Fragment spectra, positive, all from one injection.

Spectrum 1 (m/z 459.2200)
121.062; 337
123.042; 999
137.057; 490
165.054; 258
179.067; 244
181.085; 549
183.062; 790
195.099; 311
197.078; 463
209.080; 301
237.110; 290
255.120; 853
269.135; 636 C12H22NaO5+
329.157; 314 C14H26NaO7+
Call: Ion formula probably C20H36NaO10+. Another ion of the same compound would help confirm this. Observed at 10.9 min.

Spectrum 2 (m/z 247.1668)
83.061; 64 C4H7N2+
107.059; 40
124.088; 999 C6H10N3+
125.093; 38
148.086; 199 C8H10N3+ loss of C4H9N3
165.112; 108 C8H13N4+ loss of C4H6N2
189.113; 32
Call: Ion formula probably C12H19N6+. Observed at 10.9 min.

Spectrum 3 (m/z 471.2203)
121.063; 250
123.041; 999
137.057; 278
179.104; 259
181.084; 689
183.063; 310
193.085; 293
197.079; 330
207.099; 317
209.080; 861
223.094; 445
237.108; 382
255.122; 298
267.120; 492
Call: Formula candidates: C21H36NaO10+ (87% of fragment height). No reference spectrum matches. Observed at 11.0 min.

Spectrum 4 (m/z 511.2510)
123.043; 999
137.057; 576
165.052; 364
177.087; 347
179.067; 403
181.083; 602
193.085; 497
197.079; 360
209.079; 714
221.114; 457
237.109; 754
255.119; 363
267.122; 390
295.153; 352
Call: Ion formula probably C22H35N6O8+. This spectrum alone may not be enough to confirm it. Observed at 11.1 min.
Ranked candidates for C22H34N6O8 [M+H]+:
CC(NC(=O)C1CCCN1C(=O)CNC(=O)C1CC(O)CN1C(=O)C1CCCN1C(=O)CN)C(=O)O: 39%
other: 61%

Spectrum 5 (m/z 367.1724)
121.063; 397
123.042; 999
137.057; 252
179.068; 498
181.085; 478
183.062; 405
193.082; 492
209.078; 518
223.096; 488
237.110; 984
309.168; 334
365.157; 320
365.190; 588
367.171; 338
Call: C17H28NaO7+; most likely C17H28O7 as [M+Na]+. No structure assigned. This scan alone may not settle the call. Observed at 11.1 min.

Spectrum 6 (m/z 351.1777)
123.042; 311
179.069; 230
181.084; 198
193.083; 241
221.116; 182
223.093; 175
235.095; 320 C11H16NaO4+
237.109; 275
291.120; 169 C14H20NaO5+ loss of C3H8O
293.137; 999
294.137; 196
295.151; 200
349.197; 405
351.177; 531 precursor
Call: C17H28NaO6+; most likely C17H28O6 as [M+Na]+. No structure assigned. Observed at 11.1 min.

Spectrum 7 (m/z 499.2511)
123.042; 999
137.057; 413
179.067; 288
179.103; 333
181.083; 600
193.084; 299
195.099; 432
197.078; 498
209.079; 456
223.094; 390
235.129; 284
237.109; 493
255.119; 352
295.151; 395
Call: Formula candidates: C23H40NaO10+ (96% of fragment height). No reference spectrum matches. Observed at 11.2 min.

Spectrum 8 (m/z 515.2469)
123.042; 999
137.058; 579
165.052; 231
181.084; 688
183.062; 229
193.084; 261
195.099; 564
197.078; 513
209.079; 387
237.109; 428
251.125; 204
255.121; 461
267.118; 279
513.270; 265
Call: Ion formula probably C21H35N6O9+. This spectrum alone may not be enough to confirm it. Observed at 11.2 min.

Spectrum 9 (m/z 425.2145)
123.042; 967
137.057; 297
179.105; 307 C9H16NaO2+
181.084; 501
183.063; 280
193.083; 496
195.099; 543
223.094; 564
237.110; 999
255.122; 402
295.152; 478
423.198; 298
423.234; 375
425.215; 378 precursor
Call: C20H34NaO8+; most likely C20H34O8 as [M+Na]+. No structure assigned. Observed at 11.3 min.

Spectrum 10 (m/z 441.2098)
121.062; 353
123.041; 988
137.058; 403
165.052; 412
181.084; 868
193.082; 330
195.100; 338
197.078; 470
209.078; 389
237.109; 999
251.125; 352 C12H20NaO4+
255.120; 678
295.153; 342
439.230; 485
Call: C20H34NaO9+; most likely C20H34O9 as [M+Na]+. No structure assigned. This scan alone may not settle the call. Observed at 11.3 min.

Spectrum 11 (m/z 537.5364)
123.042; 120
137.057; 42
181.083; 79
193.084; 37
197.078; 37
235.130; 40
237.109; 68
255.121; 51
281.295; 143 C18H37N2+
282.279; 999 C18H36NO+
283.282; 187
295.150; 48
299.305; 126 C18H39N2O+
535.282; 38
Call: Tentatively N-[2-(hexadecanoylamino)ethyl]hexadecanamide, CCCCCCCCCCCCCCCC(=O)NCCNC(=O)CCCCCCCCCCCCCCC or a related isomer (C34H68N2O2, [M+H]+). Class: Fatty Acyls. Observed at 11.3 min.
Ranked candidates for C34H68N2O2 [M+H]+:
N-[2-(hexadecanoylamino)ethyl]hexadecanamide, CCCCCCCCCCCCCCCC(=O)NCCNC(=O)CCCCCCCCCCCCCCC: 66%
other: 34%

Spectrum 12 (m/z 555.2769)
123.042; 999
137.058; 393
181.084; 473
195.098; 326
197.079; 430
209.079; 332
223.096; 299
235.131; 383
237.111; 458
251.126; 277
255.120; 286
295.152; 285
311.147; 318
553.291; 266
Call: Formula candidates: C26H44NaO11+ (91% of fragment height). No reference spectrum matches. Observed at 11.3 min.

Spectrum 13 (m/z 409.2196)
123.042; 642
179.069; 545
179.105; 318 C9H16NaO2+
181.084; 277
193.082; 345
209.078; 524
221.115; 330 C11H18NaO3+
223.094; 388
237.109; 999
293.138; 263 C14H22NaO5+
351.181; 428
407.199; 337
407.240; 362
409.219; 653 precursor
Call: Ion formula probably C20H34NaO7+. This spectrum alone may not be enough to confirm it. Observed at 11.3 min.

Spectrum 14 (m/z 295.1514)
123.042; 197
179.068; 886
181.084; 152
195.101; 155
207.100; 114 C10H16NaO3+ loss of C4H8O2
221.115; 106 C11H18NaO3+ loss of C3H6O2
223.094; 97
235.094; 177 C11H16NaO4+ loss of C3H8O
235.132; 185
237.110; 999
238.116; 129
293.136; 211
293.171; 188
295.151; 253
Call: Ion formula probably C14H24NaO5+. Observed at 11.4 min.
Ranked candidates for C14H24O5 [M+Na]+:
1,2-bis[(4S)-2,2-dimethyl-1,3-dioxolan-4-yl]but-3-en-2-ol, C=CC(O)(CC1COC(C)(C)O1)C1COC(C)(C)O1: 16%
other: 84%

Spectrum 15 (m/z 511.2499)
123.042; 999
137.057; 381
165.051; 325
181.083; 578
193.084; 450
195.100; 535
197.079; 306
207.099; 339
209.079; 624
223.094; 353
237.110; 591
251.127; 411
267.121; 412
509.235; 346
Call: Ion formula probably C22H35N6O8+. This spectrum alone may not be enough to confirm it. Observed at 11.5 min.
Ranked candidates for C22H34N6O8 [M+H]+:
CC(NC(=O)C1CCCN1C(=O)CNC(=O)C1CC(O)CN1C(=O)C1CCCN1C(=O)CN)C(=O)O: 39%
other: 61%

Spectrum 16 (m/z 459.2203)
121.063; 329
123.042; 937
137.058; 469
165.053; 293
179.069; 218
181.085; 547
183.062; 450
193.083; 227
195.098; 333
197.079; 470
209.079; 191
237.109; 232
255.121; 999
269.136; 463 C12H22NaO5+
Call: Ion formula probably C20H36NaO10+. Another ion of the same compound would help confirm this. Observed at 11.5 min.

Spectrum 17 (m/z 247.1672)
107.062; 139 C6H7N2+
124.087; 999 C6H10N3+
125.089; 53
135.968; 30
148.086; 262 C8H10N3+ loss of C4H9N3
149.087; 29
165.113; 105 C8H13N4+ loss of C4H6N2
189.116; 48
Call: Ion formula probably C12H19N6+. Observed at 11.5 min.

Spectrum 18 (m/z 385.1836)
121.063; 320
123.042; 506
137.057; 136
179.106; 116 C11H15O2+
181.084; 233
183.063; 459
195.098; 128
197.078; 211
209.079; 105
223.095; 139
237.111; 217
253.141; 120
255.121; 999
383.204; 114
Call: Ion formula probably C17H30NaO8+. Observed at 11.6 min.

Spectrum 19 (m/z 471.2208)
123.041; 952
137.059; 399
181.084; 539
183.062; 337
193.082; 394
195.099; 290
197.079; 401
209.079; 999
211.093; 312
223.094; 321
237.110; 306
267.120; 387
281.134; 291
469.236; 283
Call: Formula candidates: C21H36NaO10+ (95% of fragment height). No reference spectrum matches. Observed at 11.6 min.

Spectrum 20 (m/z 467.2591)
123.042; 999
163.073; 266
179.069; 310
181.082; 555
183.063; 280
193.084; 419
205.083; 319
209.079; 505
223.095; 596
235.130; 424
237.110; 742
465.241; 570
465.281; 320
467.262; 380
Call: No confident formula. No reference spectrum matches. Observed at 11.6 min.

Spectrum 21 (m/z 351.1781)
123.041; 344
181.084; 322
193.084; 315
209.079; 262
223.093; 285
235.094; 703 C11H16NaO4+
237.104; 216
291.124; 293
291.155; 247 C15H24NaO4+ loss of C2H4O2
293.136; 999 C14H22NaO5+ loss of C3H6O
294.143; 297
349.164; 310
349.198; 537
351.178; 720 precursor
Call: C17H28NaO6+; most likely C17H28O6 as [M+Na]+. No structure assigned. Observed at 11.6 min.

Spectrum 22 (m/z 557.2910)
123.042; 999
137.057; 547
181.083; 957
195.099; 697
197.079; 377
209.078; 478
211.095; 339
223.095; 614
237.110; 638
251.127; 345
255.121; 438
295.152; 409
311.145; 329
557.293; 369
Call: Formula candidates: C26H46NaO11+ (100% of fragment height). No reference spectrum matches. Observed at 11.7 min.

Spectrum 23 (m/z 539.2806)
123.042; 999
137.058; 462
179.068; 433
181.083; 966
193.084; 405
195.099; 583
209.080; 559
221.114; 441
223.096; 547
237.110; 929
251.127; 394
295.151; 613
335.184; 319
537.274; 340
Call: Formula candidates: C26H44NaO10+ (92% of fragment height). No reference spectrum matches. Observed at 11.7 min.

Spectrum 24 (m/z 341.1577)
121.065; 178
123.042; 348
165.053; 226
179.068; 164
181.086; 186
183.063; 419
193.087; 203
197.077; 139
209.077; 999
211.097; 147 C11H15O4+
255.120; 344
339.143; 203
339.176; 275
341.159; 392 precursor
Call: Ion formula probably C15H26NaO7+. Another ion of the same compound would help confirm this. Observed at 11.7 min.

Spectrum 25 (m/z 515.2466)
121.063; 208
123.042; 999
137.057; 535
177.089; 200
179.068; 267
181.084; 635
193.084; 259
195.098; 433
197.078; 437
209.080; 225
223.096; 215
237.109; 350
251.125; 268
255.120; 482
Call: Ion formula probably C21H35N6O9+. This spectrum alone may not be enough to confirm it. Observed at 11.7 min.

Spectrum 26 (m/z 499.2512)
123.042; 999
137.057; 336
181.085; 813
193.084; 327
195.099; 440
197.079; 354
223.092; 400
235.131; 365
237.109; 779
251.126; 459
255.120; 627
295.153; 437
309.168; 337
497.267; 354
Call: Ion formula probably C23H40NaO10+. This scan alone may not settle the call. Observed at 11.7 min.

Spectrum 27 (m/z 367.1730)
121.062; 250
123.041; 999
165.053; 247
179.067; 516
181.083; 363
183.063; 345
193.083; 359
195.099; 238
209.080; 401
223.095; 235
237.110; 811
309.167; 230 C15H26NaO5+ loss of C2H2O2
365.192; 346
367.176; 389 precursor
Call: C17H28NaO7+; most likely C17H28O7 as [M+Na]+. No structure assigned. This scan alone may not settle the call. Observed at 11.7 min.

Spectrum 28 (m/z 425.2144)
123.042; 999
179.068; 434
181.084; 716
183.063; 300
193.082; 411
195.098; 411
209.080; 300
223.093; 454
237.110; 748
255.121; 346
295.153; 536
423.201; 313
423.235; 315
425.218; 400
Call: C20H34NaO8+; most likely C20H34O8 as [M+Na]+. No structure assigned. Observed at 11.8 min.

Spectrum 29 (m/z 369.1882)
121.063; 332
123.042; 702
137.058; 272
179.067; 325
179.104; 313 C9H16NaO2+
181.084; 541
183.063; 457
209.079; 595
223.094; 274
237.111; 999
295.152; 293
309.167; 242 C15H26NaO5+ loss of C2H4O2
367.207; 254
369.190; 443 precursor
Call: C17H30NaO7+; most likely C17H30O7 as [M+Na]+. No structure assigned. Observed at 11.8 min.

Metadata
Source: Ceratotherium simum simum
Mass spectrometer: maXis
Preparation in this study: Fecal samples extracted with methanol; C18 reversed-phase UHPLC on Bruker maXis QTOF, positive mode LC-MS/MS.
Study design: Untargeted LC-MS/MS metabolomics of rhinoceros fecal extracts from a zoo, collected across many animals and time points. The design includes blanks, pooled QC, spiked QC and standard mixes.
This injection: extract: methanol; method: C18 UHPLC, Bruker maXis QTOF, positive mode; material: feces
Study: SD Zoo - Rhino fecal samples 2019 - QTOF
Tags: rhino, transition, fecal metabolome
